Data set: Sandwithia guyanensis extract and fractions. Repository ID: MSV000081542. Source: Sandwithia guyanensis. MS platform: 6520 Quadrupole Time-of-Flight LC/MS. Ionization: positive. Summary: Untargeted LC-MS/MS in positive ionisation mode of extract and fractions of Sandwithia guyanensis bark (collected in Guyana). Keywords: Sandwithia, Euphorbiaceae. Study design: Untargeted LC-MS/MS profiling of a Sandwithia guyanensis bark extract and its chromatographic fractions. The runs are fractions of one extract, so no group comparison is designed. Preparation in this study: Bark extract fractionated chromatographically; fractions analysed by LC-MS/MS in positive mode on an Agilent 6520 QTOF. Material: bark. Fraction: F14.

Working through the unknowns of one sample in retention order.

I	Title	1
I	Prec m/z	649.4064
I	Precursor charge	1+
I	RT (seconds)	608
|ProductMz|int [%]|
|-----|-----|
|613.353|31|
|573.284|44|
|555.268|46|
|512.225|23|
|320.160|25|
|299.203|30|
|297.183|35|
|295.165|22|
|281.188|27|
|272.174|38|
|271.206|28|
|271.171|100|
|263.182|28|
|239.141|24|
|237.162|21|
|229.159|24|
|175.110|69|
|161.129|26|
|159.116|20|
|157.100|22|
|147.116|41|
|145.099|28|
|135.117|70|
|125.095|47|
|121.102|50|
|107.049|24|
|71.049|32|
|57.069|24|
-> Low-mass fragments fit 135.117 C10H15+, 121.102 C9H13+, 57.069 C4H9+.

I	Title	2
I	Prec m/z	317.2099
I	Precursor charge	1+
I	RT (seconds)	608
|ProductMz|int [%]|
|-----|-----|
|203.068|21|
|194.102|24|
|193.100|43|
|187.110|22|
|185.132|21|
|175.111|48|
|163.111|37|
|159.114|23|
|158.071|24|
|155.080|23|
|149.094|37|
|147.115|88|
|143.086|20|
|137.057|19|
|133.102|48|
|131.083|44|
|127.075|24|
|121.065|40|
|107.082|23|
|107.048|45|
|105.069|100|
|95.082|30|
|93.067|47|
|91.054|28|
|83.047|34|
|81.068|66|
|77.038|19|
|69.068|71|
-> Ion C20H29O3+, likely [M+H]+ of C20H28O3; structure open. Some main peaks are unassigned, so the spectrum may be mixed.

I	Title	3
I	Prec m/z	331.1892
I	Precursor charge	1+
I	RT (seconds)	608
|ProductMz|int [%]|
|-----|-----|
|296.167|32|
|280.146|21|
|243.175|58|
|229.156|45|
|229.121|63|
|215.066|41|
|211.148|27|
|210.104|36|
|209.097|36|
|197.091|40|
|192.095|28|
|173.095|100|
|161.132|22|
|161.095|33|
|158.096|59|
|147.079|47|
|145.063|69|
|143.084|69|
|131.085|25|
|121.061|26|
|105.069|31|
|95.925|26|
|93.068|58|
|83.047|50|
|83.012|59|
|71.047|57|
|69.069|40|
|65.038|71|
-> Ion formula probably C20H27O4+. Some main peaks are unassigned, so the spectrum may be mixed.

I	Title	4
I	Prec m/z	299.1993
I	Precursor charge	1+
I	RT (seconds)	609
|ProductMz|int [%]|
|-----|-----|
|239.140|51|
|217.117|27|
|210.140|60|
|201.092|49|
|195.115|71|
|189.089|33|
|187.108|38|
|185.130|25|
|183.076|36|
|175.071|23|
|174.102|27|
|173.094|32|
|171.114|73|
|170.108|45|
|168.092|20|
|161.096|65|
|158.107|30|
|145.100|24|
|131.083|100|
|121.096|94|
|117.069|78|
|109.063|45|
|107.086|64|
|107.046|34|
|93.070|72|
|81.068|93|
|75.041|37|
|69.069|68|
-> Ion formula probably C20H27O2+. Some main peaks are unassigned, so the spectrum may be mixed.

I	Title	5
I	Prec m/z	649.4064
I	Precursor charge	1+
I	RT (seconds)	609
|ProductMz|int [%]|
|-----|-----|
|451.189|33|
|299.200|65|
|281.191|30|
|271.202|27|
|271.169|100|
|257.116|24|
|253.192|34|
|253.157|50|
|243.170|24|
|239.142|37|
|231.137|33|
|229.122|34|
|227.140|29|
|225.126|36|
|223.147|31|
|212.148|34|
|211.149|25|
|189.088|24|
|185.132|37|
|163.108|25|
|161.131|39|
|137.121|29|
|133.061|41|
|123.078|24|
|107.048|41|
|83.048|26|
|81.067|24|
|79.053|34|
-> No confident match or formula.

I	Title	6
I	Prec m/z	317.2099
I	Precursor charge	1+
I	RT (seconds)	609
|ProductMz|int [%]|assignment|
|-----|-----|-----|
|273.071|22||
|239.145|33||
|219.098|27||
|211.147|36|C16H19+|
|201.128|46|C14H17O+|
|193.104|21||
|192.092|54||
|189.125|22||
|187.136|21||
|185.132|38|C14H17+|
|175.111|100|C12H15O+|
|171.115|45||
|160.088|25|C11H12O+•|
|159.117|48|C12H15+|
|159.078|30||
|151.112|53|C10H15O+|
|145.101|48|C11H13+|
|121.103|23||
|119.086|88|C9H11+|
|107.086|21|C8H11+|
|107.049|65|C7H7O+|
|93.069|70|C7H9+|
|81.070|28|C6H9+|
|77.039|39|C6H5+|
|69.070|68|C5H9+|
|67.055|49|C5H7+|
|57.069|27|C4H9+|
|55.054|77|C4H7+|
-> Ion C20H29O3+, likely [M+H]+ of C20H28O3; structure open.
Structure candidates for C20H28O3 [M+H]+, most likely first: 0.15 Pisiferic acid, CC(C)c1cc2c(cc1O)C1(C(=O)O)CCCC(C)(C)C1CC2; 0.13 hydroxyretinoate, CC(C=CC1=C(C)C(O)CCC1(C)C)=CC=CC(C)=CC(=O)O; 0.04 6-Hydroxysugiol, CC(C)c1cc2c(cc1O)C1(C)CCCC(C)(C)C1C(O)C2=O; 0.03 12-Hydroxydehydroabietic Acid, CC(C)c1cc2c(cc1O)C1(C)CCCC(C)(C(=O)O)C1CC2; 0.03 CC(C)c1ccc2c(c1)C(O)CC1C(C)(C(=O)O)CCCC21C; 0.62 not listed

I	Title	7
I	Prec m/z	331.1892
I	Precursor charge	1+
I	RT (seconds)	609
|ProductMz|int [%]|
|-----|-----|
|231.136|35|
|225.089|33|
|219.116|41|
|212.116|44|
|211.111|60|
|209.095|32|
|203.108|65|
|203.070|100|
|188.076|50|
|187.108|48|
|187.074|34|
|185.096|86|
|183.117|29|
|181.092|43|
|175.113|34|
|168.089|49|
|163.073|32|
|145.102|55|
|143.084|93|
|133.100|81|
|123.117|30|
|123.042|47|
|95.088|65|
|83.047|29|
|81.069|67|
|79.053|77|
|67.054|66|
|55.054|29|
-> Ion C20H27O4+, likely [M+H]+ of C20H26O4; structure open.

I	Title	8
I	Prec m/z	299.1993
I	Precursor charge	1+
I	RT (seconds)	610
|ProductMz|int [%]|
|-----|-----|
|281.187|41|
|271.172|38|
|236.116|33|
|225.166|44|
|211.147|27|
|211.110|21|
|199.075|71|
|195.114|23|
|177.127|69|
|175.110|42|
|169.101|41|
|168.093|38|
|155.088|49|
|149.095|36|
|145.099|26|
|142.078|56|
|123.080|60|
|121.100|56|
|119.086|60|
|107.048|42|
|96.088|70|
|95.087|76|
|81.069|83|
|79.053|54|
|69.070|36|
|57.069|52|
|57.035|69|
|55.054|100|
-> Composition C20H27O2+; not identified further.

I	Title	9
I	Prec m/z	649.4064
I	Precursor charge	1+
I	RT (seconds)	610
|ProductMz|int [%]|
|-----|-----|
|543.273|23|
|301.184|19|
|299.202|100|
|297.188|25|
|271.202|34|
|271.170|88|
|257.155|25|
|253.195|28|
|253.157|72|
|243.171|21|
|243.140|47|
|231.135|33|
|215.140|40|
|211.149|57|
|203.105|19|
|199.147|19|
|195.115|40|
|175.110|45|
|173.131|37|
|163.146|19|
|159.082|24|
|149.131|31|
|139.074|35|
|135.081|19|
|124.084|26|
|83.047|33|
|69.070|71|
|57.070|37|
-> Low-mass fragments fit 135.081 C9H11O+, 69.070 C5H9+, 57.070 C4H9+.

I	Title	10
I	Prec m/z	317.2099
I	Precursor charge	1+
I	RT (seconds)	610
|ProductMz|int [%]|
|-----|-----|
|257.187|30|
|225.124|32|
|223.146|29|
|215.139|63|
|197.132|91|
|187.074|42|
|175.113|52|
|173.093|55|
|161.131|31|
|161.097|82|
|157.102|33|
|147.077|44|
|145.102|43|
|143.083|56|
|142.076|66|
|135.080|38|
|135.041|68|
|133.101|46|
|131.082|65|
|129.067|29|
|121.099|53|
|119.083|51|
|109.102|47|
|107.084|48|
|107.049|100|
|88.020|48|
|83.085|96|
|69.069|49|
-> Ion C20H29O3+, likely [M+H]+ of C20H28O3; structure open.

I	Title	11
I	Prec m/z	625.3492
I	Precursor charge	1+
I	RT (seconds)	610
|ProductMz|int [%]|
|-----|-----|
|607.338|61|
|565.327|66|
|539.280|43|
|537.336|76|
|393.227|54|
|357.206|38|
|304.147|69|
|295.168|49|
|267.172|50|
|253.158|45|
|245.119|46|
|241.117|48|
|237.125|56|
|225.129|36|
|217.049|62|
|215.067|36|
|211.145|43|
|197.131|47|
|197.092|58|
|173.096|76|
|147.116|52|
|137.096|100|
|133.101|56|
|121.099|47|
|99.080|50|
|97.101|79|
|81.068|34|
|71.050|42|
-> Low-mass fragments fit 147.116 C11H15+, 133.101 C10H13+, 97.101 C7H13+.

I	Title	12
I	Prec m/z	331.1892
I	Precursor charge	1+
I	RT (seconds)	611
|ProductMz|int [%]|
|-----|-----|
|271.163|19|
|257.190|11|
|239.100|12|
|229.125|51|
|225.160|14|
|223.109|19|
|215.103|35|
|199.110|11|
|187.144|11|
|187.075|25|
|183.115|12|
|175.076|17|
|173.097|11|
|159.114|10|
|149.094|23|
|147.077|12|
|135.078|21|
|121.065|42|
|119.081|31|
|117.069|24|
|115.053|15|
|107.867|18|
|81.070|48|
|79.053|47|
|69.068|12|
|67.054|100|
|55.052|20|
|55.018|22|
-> Ion C20H27O4+, likely [M+H]+ of C20H26O4; structure open.

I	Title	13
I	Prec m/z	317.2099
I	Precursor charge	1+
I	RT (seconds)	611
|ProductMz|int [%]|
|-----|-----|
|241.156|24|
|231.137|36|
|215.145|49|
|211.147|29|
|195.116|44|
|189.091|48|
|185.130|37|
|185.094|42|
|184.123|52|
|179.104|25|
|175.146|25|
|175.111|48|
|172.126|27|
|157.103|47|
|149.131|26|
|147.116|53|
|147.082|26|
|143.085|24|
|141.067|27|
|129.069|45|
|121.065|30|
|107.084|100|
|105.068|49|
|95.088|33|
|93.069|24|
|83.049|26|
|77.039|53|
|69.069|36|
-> Composition C20H29O3+; not identified further.

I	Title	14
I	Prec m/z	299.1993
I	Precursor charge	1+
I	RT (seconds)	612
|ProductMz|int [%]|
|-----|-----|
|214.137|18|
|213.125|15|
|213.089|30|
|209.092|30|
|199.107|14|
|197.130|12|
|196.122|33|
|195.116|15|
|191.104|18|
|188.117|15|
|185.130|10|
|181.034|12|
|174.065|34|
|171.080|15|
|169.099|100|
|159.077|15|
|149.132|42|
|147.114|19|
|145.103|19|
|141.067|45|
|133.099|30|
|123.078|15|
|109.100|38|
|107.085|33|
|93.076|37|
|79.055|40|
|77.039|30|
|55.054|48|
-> Ion formula probably C20H27O2+. Some main peaks are unassigned, so the spectrum may be mixed.

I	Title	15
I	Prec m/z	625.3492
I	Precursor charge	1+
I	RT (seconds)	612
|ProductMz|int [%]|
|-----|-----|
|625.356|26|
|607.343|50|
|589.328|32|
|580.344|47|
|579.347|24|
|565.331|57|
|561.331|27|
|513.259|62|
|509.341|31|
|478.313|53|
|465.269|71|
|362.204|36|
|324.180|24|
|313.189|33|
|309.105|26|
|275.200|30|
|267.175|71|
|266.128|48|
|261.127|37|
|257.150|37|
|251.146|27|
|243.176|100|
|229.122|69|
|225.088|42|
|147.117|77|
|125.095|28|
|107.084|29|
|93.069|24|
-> Mass differences fit H2O to 607.343, CH2O2 to 579.347, C2H4O2 to 565.331. Low-mass fragments fit 147.117 C11H15+, 93.069 C7H9+.

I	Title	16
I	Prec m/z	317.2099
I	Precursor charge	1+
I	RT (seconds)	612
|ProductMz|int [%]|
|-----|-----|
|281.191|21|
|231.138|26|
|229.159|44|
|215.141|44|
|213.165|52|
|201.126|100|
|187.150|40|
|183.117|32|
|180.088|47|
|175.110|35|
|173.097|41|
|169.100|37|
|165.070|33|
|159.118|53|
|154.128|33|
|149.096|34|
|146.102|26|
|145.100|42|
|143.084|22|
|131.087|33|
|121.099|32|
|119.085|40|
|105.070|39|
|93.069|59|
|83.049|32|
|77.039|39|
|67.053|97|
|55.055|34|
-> Composition C20H29O3+; not identified further.

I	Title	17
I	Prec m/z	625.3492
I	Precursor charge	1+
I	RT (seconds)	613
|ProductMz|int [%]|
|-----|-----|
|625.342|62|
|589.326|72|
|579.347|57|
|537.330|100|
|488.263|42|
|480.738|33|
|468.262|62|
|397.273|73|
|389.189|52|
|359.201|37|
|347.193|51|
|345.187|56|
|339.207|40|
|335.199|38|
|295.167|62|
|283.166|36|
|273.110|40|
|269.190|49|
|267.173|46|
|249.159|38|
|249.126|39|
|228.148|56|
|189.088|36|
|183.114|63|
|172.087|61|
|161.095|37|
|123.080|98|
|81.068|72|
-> Mass differences fit CH2O2 to 579.347. Low-mass fragments fit 172.087 C10H10N3+.

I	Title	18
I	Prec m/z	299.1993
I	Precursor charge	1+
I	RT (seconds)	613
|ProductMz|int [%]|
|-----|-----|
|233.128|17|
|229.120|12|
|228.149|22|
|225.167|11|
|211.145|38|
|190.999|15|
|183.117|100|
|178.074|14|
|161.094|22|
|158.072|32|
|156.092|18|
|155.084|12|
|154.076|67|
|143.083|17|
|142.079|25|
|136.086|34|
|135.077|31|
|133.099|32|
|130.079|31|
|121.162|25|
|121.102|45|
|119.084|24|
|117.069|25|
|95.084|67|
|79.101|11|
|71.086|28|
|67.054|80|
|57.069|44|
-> Composition C20H27O2+; not identified further.

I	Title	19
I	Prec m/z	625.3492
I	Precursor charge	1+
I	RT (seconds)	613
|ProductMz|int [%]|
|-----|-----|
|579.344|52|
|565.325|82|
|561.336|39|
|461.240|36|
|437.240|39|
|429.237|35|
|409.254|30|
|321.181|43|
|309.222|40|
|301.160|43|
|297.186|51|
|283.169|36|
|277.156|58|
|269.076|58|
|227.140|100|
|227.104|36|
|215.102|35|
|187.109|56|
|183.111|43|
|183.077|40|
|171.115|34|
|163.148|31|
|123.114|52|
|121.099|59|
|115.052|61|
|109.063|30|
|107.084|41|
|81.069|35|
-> Mass differences fit CH2O2 + H2O to 561.336. Low-mass fragments fit 163.148 C12H19+, 81.069 C6H9+.
